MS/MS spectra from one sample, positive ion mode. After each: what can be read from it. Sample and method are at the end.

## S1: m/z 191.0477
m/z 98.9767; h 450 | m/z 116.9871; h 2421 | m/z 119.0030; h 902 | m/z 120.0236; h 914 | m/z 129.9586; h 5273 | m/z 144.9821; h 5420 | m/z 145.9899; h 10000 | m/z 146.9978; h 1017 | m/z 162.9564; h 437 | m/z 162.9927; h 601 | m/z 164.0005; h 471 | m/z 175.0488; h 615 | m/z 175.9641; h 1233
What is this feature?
Likely metal adduct ion. Elutes at 24.7 min.

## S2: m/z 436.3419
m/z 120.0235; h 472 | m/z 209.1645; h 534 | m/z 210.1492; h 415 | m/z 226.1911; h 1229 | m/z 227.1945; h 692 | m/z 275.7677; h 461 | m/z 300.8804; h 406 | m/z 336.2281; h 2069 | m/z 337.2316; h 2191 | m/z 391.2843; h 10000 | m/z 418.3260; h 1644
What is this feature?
Mass differences fit C2H7N to 391.2843. Ranked ion formulas (unconfirmed): C26H46NO4+ (score 0.09, explains 29%). Elutes at 25.0 min.

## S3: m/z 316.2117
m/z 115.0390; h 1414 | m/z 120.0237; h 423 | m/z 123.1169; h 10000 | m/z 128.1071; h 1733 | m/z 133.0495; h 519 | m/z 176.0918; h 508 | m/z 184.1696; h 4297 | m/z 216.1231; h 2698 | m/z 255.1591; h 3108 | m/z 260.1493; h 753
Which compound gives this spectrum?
Tentatively COC(=O)CCC(=O)OCCN1C(C)(C)CC(O)CC1(C)C or a related isomer (C16H29NO5, [M+H]+). Likely class: Fatty Acyls. Elutes at 26.3 min.
Structure candidates for C16H29NO5 [M+H]+, most likely first: 0.26 COC(=O)CCC(=O)OCCN1C(C)(C)CC(O)CC1(C)C | 0.12 C=C(CC(=O)OC)OOCCN1C(C)(C)CC(O)CC1(C)C | 0.04 COC(=O)CCC(=O)OCCN1C(C)(C)CCC(O)C1(C)C | 0.58 something else
Peaks: 260.1493 C12H22NO5+ loss of C4H8 | 255.1591 C14H23O4+ loss of C2H7NO | 216.1231 C10H18NO4+ | 184.1696 C11H22NO+ | 176.0918 C7H14NO4+ | 133.0495 C5H9O4+ | 128.1071 C7H14NO+ | 123.1169 C9H15+ | 115.0390 C5H7O3+

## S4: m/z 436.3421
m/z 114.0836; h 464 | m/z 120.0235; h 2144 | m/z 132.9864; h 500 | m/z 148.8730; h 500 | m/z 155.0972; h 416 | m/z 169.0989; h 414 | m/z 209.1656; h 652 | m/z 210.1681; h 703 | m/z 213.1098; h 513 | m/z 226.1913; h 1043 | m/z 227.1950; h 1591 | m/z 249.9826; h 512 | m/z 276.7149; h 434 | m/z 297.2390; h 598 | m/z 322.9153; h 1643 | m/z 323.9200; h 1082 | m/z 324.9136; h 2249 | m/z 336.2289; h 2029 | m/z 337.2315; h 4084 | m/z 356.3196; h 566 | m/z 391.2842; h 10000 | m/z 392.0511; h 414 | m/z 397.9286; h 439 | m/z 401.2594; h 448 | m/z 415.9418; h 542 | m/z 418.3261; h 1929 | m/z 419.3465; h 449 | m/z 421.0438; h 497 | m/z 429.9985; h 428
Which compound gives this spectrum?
Best ion formula, uncertain: C26H46NO4+. Elutes at 26.4 min.

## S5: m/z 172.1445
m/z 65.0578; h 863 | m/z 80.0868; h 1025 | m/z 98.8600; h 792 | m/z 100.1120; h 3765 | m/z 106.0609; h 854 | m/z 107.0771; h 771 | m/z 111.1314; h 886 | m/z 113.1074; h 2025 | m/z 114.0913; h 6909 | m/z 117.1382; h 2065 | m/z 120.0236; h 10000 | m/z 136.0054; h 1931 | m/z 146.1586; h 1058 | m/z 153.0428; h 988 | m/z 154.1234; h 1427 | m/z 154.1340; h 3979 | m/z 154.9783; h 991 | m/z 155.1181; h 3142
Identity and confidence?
C8H18N3O+; most likely C8H17N3O as [M+H]+. No structure assigned. Elutes at 25.6 min.
Structure candidates for C8H17N3O [M+H]+, most likely first: 0.10 CC(=N)NCCCCNC(C)=O (in silico) | 0.90 something else
Peaks: 155.1181 C8H15N2O+ loss of NH3 | 154.1340 C8H16N3+ loss of H2O | 117.1382 C6H17N2+ loss of C2HNO | 114.0913 C6H12NO+ loss of C2H6N2 | 113.1074 C6H13N2+ loss of C2H5NO | 100.1120 C6H14N+ loss of C2H4N2O

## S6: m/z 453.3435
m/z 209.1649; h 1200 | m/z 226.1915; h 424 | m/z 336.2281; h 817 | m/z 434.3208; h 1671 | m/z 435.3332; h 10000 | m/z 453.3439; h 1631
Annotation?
Tentatively O=C1CCCCC(=O)NCCCCCCNC(=O)CCCCC(=O)NCCCCCCN1 (C24H44N4O4, [M+H]+). Likely class: Lactams. Elutes at 26.4 min.
Structure candidates for C24H44N4O4 [M+H]+, most likely first: 0.62 O=C1CCCCC(=O)NCCCCCCNC(=O)CCCCC(=O)NCCCCCCN1 | 0.08 O=C1CCCCCNC(=O)CCCCCNC(=O)CCCCCNC(=O)CCCCCN1 | 0.30 something else
Peaks: 453.3439 C24H45N4O4+ precursor | 435.3332 C24H43N4O3+ loss of H2O | 336.2281 C18H30N3O3+ | 226.1915 C12H24N3O+ | 209.1649 C12H21N2O+

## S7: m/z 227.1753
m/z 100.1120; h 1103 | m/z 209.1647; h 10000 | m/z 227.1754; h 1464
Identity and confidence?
C12H23N2O2+; most likely C12H22N2O2 as [M+H]+. No structure assigned. Elutes at 26.0 min.
Structure candidates for C12H22N2O2 [M+H]+, most likely first: 0.23 1,8-diazacyclotetradecane-2,7-dione, O=C1CCCCC(=O)NCCCCCCN1 | 0.77 something else
Peaks: 227.1754 C12H23N2O2+ precursor | 209.1647 C12H21N2O+ loss of H2O | 100.1120 C6H14N+

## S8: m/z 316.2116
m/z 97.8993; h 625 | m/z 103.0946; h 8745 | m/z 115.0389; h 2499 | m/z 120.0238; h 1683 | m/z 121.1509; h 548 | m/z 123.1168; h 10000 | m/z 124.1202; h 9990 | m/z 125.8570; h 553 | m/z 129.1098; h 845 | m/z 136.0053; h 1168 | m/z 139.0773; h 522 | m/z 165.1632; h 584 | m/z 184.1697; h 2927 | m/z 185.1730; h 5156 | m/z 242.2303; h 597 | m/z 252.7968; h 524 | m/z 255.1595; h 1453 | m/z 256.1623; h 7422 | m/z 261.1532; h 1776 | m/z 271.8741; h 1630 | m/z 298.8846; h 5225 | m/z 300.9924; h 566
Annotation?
Best ion formula, uncertain: C16H30NO5+. This scan alone may not settle the call. Much of the strong signal is not assigned to this ion. Elutes at 25.9 min.

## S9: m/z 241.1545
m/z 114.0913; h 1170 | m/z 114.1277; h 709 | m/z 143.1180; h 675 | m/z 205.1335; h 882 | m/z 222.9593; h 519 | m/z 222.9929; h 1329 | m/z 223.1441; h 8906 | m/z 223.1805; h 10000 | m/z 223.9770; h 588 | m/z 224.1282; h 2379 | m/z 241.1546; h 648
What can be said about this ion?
C12H21N2O3+; most likely C12H20N2O3 as [M+H]+. No structure assigned. Elutes at 25.5 min.
Peaks: 241.1546 C12H21N2O3+ precursor | 224.1282 C12H18NO3+ loss of NH3 | 223.1441 C12H19N2O2+ loss of H2O | 205.1335 C12H17N2O+ loss of 2 H2O | 143.1180 C7H15N2O+ loss of C5H6O2 | 114.1277 C7H16N+ | 114.0913 C6H12NO+

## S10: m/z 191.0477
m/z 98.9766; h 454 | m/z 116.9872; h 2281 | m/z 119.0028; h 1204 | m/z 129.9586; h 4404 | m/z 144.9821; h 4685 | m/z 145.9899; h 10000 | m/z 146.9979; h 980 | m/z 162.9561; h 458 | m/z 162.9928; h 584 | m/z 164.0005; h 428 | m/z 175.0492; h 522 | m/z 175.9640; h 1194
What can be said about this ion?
Likely metal adduct ion. Elutes at 26.1 min.

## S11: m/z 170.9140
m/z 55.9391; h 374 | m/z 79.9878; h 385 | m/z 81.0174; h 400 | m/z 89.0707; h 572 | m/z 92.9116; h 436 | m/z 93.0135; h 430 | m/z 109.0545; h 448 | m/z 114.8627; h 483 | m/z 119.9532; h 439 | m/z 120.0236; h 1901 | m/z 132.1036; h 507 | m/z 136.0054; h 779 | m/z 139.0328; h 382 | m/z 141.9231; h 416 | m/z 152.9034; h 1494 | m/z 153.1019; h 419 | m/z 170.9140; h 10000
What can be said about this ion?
Mass differences fit H2O to 152.9034. Elutes at 25.3 min.

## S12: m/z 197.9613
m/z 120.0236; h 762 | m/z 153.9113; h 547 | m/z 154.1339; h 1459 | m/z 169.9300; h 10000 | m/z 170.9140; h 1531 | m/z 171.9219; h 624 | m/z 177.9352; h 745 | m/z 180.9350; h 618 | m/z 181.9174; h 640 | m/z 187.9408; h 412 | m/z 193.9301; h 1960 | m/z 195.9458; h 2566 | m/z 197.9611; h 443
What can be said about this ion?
Likely inorganic or metal-containing ion. Elutes at 25.3 min.

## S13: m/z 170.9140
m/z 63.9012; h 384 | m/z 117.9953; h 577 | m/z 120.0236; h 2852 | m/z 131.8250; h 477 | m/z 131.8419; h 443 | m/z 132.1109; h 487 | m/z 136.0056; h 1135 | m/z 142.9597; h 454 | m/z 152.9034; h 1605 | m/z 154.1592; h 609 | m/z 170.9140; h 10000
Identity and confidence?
Mass differences fit H2O to 152.9034. Elutes at 26.1 min.

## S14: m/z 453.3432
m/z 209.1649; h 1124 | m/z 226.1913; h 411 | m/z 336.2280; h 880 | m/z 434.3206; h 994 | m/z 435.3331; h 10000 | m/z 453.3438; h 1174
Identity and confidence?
Tentatively O=C1CCCCC(=O)NCCCCCCNC(=O)CCCCC(=O)NCCCCCCN1 (C24H44N4O4, [M+H]+). Likely class: Lactams. Elutes at 25.6 min.
Structure candidates for C24H44N4O4 [M+H]+, most likely first: 0.63 O=C1CCCCC(=O)NCCCCCCNC(=O)CCCCC(=O)NCCCCCCN1 | 0.08 O=C1CCCCCNC(=O)CCCCCNC(=O)CCCCCNC(=O)CCCCCN1 | 0.29 something else
Peaks: 453.3438 C24H45N4O4+ precursor | 435.3331 C24H43N4O3+ loss of H2O | 336.2280 C18H30N3O3+ | 226.1913 C12H24N3O+ | 209.1649 C12H21N2O+

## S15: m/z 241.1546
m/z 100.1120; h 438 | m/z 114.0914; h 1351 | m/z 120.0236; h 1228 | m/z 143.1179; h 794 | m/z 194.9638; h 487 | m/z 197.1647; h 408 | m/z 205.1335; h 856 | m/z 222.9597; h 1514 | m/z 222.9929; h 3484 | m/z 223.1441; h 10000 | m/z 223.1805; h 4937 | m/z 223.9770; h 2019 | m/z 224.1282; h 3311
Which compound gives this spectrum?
C12H21N2O3+; most likely C12H20N2O3 as [M+H]+. No structure assigned. Elutes at 26.8 min.
Peaks: 224.1282 C12H18NO3+ loss of NH3 | 223.1441 C12H19N2O2+ loss of H2O | 205.1335 C12H17N2O+ loss of 2 H2O | 197.1647 C11H21N2O+ loss of CO2 | 143.1179 C7H15N2O+ loss of C5H6O2 | 114.0914 C6H12NO+ | 100.1120 C6H14N+

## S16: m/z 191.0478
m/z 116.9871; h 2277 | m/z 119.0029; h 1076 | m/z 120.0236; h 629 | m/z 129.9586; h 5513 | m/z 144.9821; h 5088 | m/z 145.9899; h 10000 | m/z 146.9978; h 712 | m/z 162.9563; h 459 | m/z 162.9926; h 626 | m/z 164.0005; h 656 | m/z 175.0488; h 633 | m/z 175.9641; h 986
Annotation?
Likely metal adduct ion. Elutes at 25.3 min.

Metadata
Source given for the study: environmental samples
Instrument: LTQ Orbitrap Velos Pro
Preparation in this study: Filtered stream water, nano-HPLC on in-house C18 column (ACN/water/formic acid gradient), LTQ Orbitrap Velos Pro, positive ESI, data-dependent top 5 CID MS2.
Time: day 0
Microcosm type: biotic
Material: stream water
Setting: Alex Branch stream
Treatment: DBNPA biocide
Health: hydraulic fracturing impacted
Study: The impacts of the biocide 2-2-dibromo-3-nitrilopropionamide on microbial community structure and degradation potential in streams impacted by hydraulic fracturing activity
